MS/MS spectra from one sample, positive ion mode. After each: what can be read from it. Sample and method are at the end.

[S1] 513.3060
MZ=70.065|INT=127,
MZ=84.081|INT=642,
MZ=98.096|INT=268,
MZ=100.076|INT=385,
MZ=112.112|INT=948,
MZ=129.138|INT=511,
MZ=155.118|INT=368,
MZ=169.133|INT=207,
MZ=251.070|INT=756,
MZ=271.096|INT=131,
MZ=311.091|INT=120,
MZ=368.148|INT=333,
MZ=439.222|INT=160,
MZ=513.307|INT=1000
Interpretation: Tentative formulas, best first: C28H41N4O5+ (100% of fragment height). Top candidate: [M+H]+ of C28H40N4O5. Under C28H41N4O5+: main product ions: 439.222 C25H31N2O5+, 368.148 C21H22NO5+, 311.091 C18H15O5+, 271.096 C16H15O4+, 251.070 C16H11O3+, 169.133 C9H17N2O+, 155.118 C8H15N2O+, 129.138 C7H17N2+, 112.112 C7H14N+, 100.076 C5H10NO+, 98.096 C6H12N+, 84.081 C5H10N+, 70.065 C4H8N+. It comes off at 44 s.

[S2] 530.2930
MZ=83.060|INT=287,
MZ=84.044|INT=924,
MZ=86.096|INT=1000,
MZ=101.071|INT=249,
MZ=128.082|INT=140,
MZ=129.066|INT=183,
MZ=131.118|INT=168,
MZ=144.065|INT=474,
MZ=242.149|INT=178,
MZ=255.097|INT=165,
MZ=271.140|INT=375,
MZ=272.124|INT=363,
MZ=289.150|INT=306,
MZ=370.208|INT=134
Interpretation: Ion C22H40N7O8+, likely [M+H]+ of C22H39N7O8; structure open. This scan alone may not settle the call. It comes off at 40 s.
Annotated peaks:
  m/z 370.208 C16H28N5O5+
  m/z 289.150 C11H21N4O5+
  m/z 272.124 C11H18N3O5+
  m/z 271.140 C11H19N4O4+
  m/z 255.097 C11H15N2O5+
  m/z 242.149 C11H20N3O3+
  m/z 144.065 C6H10NO3+
  m/z 131.118 C6H15N2O+
  m/z 129.066 C5H9N2O2+
  m/z 128.082 C5H10N3O+
  m/z 101.071 C4H9N2O+
  m/z 86.096 C5H12N+
  m/z 84.044 C4H6NO+
  m/z 83.060 C4H7N2+

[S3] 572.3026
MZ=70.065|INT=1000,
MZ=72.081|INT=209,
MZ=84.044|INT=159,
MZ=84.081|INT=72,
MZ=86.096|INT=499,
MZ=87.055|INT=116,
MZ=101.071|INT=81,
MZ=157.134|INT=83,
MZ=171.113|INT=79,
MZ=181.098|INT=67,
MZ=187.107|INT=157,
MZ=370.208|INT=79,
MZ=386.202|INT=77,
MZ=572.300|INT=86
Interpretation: Tentative formulas, best first: C24H42N7O9+ (97% of fragment height). Small ions: 171.113 C8H15N2O2+, 157.134 C8H17N2O+, 101.071 C4H9N2O+, 87.055 C3H7N2O+, 86.096 C5H12N+, 84.081 C5H10N+, 84.044 C4H6NO+, 72.081 C4H10N+, 70.065 C4H8N+. Commonly read as 86.096 (leucine or isoleucine immonium), 84.044 (glutamate or glutamine fragment), 70.065 (proline immonium), though other structures fit. It comes off at 73 s.

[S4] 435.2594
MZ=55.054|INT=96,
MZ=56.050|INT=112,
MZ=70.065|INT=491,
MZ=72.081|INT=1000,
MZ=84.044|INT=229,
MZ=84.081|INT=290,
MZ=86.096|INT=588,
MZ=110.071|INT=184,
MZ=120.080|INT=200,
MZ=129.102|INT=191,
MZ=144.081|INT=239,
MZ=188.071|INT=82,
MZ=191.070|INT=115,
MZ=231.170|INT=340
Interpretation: Ion formula probably C22H35N4O5+. This spectrum alone may not be enough to confirm it. It comes off at 65 s.
Annotated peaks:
  m/z 231.170 C11H23N2O3+
  m/z 191.070 C11H11O3+
  m/z 188.071 C11H10NO2+
  m/z 144.081 C10H10N+
  m/z 129.102 C6H13N2O+
  m/z 120.080 C8H10N+
  m/z 110.071 C5H8N3+
  m/z 86.096 C5H12N+
  m/z 84.081 C5H10N+
  m/z 84.044 C4H6NO+
  m/z 72.081 C4H10N+
  m/z 70.065 C4H8N+
  m/z 56.050 C3H6N+
  m/z 55.054 C4H7+

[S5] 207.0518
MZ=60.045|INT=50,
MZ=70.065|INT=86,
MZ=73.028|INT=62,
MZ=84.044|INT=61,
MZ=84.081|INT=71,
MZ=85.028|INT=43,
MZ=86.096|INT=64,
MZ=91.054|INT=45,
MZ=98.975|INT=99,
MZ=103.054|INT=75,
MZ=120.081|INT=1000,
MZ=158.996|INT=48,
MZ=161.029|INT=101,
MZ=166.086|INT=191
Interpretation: Small ions: 103.054 C8H7+, 86.096 C5H12N+, 84.081 C5H10N+, 84.044 C4H6NO+, 73.028 C3H5O2+, 70.065 C4H8N+, 60.045 C2H6NO+. It comes off at 33 s.

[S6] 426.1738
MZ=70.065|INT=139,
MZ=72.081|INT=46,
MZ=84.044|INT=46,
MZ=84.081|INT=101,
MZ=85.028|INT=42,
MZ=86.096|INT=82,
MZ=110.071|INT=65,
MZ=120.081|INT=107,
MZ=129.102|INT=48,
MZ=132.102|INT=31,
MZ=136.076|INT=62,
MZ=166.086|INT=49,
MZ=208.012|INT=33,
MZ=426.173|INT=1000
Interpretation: Ion C16H29KN5O6+, likely [M+K]+ of C16H29N5O6; structure open. This ion alone may not settle the call. It comes off at 28 s.
Annotated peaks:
  m/z 426.173 C16H29KN5O6+ (precursor)
  m/z 208.012 C6H7KN3O3+
  m/z 166.086 C9H12NO2+
  m/z 136.076 C8H10NO+
  m/z 132.102 C6H14NO2+
  m/z 129.102 C6H13N2O+
  m/z 120.081 C8H10N+
  m/z 110.071 C5H8N3+
  m/z 86.096 C5H12N+
  m/z 85.028 C4H5O2+
  m/z 84.081 C5H10N+
  m/z 84.044 C4H6NO+
  m/z 72.081 C4H10N+
  m/z 70.065 C4H8N+

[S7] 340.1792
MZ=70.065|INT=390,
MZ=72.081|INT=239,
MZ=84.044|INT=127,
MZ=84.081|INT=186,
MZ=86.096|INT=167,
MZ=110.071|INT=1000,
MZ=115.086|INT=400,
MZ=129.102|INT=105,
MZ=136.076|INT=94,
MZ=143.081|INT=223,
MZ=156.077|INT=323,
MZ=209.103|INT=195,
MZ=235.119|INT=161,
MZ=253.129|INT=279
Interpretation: Tentative formulas, best first: C15H26N5O2S+ (94% of fragment height). Small ions: 156.077 C6H10N3O2+, 143.081 C6H11N2O2+, 136.076 C8H10NO+, 129.102 C6H13N2O+, 115.086 C5H11N2O+, 110.071 C5H8N3+, 86.096 C5H12N+, 84.081 C5H10N+, 84.044 C4H6NO+, 72.081 C4H10N+, 70.065 C4H8N+. Commonly read as 110.071 (histidine immonium), 86.096 (leucine or isoleucine immonium), 84.081 (lysine or pipecolate immonium), though other structures fit. It comes off at 30 s.

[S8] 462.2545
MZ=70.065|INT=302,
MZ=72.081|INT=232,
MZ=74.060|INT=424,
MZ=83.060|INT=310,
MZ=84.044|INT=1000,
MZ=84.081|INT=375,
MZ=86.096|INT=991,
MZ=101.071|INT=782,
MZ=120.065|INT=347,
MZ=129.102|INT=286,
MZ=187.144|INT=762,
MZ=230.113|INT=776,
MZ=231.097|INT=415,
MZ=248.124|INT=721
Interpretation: Ion formula probably C19H36N5O8+. It comes off at 55 s.
Annotated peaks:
  m/z 248.124 C9H18N3O5+
  m/z 231.097 C9H15N2O5+
  m/z 230.113 C9H16N3O4+
  m/z 187.144 C9H19N2O2+
  m/z 129.102 C6H13N2O+
  m/z 120.065 C4H10NO3+
  m/z 101.071 C4H9N2O+
  m/z 86.096 C5H12N+
  m/z 84.081 C5H10N+
  m/z 84.044 C4H6NO+
  m/z 83.060 C4H7N2+
  m/z 74.060 C3H8NO+
  m/z 72.081 C4H10N+
  m/z 70.065 C4H8N+

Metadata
Organism: Mus musculus
Acquired on: Q Exactive
Method: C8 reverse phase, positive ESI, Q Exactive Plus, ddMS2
Material: stomach tissue
Title: Mice GIMap Stomach Positive
